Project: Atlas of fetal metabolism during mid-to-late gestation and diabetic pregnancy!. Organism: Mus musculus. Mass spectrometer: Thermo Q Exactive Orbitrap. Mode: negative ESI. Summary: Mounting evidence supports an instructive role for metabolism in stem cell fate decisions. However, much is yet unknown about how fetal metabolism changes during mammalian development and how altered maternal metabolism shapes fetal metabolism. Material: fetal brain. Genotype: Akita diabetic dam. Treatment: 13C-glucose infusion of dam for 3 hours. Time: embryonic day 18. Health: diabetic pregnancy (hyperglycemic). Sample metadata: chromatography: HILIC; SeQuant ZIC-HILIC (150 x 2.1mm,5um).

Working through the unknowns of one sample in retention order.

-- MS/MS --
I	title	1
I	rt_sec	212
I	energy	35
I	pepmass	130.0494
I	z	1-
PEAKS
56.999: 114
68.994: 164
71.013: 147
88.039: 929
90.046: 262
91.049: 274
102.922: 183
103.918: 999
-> Precursor loses C2H2O to 88.039. By mass alone: 56.999 C2HO2-.

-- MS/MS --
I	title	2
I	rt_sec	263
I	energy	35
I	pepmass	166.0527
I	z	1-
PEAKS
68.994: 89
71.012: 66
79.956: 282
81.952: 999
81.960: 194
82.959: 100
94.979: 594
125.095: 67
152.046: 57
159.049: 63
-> Reads as inorganic or metal-containing ion.

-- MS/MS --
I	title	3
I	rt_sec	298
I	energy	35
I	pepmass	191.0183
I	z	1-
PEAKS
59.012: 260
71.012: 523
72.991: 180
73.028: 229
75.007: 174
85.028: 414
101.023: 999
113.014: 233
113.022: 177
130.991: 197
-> Ion formula C6H7O7-; adduct and structure open. This scan alone may not settle the call. Some main peaks are unassigned, so the spectrum may be mixed.

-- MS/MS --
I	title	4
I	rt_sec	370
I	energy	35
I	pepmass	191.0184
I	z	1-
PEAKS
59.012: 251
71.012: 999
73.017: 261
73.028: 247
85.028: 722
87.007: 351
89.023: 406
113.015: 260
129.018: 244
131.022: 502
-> Best ion formula, uncertain: C6H7O7-. This scan alone may not settle the call. Some main peaks are unassigned, so the spectrum may be mixed.

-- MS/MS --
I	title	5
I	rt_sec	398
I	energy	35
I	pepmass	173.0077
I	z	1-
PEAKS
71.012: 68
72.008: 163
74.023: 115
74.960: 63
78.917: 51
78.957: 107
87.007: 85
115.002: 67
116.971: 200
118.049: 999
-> Ion formula C6H5O6-; adduct and structure open. This scan alone may not settle the call. Some main peaks are unassigned, so the spectrum may be mixed.

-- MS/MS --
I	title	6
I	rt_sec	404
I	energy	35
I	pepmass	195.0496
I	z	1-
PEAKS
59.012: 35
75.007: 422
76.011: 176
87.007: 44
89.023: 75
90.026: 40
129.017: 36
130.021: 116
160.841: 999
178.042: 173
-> Ion formula C6H11O7-; adduct and structure open. Some main peaks are unassigned, so the spectrum may be mixed.

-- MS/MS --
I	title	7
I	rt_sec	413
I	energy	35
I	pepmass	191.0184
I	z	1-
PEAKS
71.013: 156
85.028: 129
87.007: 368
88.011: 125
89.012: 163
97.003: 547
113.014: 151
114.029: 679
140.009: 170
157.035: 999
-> Ion formula C6H7O7-; adduct and structure open. This scan alone may not settle the call. Some main peaks are unassigned, so the spectrum may be mixed.

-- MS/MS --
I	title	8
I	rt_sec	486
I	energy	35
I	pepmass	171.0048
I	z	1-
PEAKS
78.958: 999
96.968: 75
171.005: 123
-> Ion C3H8O6P-, likely [M-H]- of C3H9O6P; structure open. Some main peaks are unassigned, so the spectrum may be mixed.

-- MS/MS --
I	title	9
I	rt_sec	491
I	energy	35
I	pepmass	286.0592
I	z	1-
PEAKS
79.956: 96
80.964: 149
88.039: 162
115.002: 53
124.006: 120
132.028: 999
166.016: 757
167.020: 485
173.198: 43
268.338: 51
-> Best ion formula, uncertain: C8H16NO8S-. This scan alone may not settle the call.

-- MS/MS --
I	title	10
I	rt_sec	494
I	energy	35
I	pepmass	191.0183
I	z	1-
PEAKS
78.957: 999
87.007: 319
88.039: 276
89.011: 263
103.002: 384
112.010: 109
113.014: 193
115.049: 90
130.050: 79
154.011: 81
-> Ion formula C6H7O7-; adduct and structure open. This scan alone may not settle the call. Some main peaks are unassigned, so the spectrum may be mixed.

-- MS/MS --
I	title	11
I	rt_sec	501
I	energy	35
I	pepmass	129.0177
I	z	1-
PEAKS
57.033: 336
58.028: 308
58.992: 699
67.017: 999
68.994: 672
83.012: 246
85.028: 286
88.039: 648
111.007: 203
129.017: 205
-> Precursor loses H2O to 111.007, CO2 to 85.028, CH2O2 to 83.012.

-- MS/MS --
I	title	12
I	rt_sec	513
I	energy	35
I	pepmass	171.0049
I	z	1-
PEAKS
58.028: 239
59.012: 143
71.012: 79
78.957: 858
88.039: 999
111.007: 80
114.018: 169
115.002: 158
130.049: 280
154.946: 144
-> Ion formula C3H8O6P-; adduct and structure open. This scan alone may not settle the call. Some main peaks are unassigned, so the spectrum may be mixed.

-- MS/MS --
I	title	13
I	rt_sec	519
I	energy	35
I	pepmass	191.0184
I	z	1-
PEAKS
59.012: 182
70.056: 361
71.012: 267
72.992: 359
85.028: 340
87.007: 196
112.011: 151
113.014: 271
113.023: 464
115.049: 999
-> Best ion formula, uncertain: C6H7O7-. Some main peaks are unassigned, so the spectrum may be mixed.

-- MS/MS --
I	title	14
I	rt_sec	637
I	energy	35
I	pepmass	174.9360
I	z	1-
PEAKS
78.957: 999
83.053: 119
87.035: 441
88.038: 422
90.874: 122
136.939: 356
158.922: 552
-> Reads as inorganic or metal-containing ion. The spectrum may be mixed.
